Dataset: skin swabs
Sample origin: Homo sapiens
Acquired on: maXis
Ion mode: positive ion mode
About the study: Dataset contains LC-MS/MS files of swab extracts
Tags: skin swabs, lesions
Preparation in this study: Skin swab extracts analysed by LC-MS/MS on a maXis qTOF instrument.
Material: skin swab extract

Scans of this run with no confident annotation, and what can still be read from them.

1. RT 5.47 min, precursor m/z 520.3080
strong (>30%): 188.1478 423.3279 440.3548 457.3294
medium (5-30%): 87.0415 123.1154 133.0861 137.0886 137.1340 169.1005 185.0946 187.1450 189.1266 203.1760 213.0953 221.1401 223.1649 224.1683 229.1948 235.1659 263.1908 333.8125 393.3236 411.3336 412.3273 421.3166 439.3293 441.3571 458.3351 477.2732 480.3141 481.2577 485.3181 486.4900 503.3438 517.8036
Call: Precursor loses SO3 to 440.3548. Low-mass fragments fit 137.1340 C10H17+.

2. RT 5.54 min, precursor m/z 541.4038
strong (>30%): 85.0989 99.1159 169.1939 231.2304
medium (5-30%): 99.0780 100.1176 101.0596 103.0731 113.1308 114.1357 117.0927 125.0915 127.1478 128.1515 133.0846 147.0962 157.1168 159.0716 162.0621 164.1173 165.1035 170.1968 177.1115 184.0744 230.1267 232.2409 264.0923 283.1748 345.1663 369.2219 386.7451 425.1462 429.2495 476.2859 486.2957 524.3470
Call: Low-mass fragments fit 169.1939 C12H25+, 127.1478 C9H19+, 117.0927 C6H13O2+, 113.1308 C8H17+, 99.1159 C7H15+.

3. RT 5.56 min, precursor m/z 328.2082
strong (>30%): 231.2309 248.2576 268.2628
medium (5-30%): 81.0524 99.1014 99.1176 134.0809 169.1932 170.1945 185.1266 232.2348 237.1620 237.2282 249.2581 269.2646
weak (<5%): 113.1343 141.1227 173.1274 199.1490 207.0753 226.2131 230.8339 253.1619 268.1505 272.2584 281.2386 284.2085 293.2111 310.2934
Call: Low-mass fragments fit 169.1932 C12H25+, 99.1176 C7H15+.
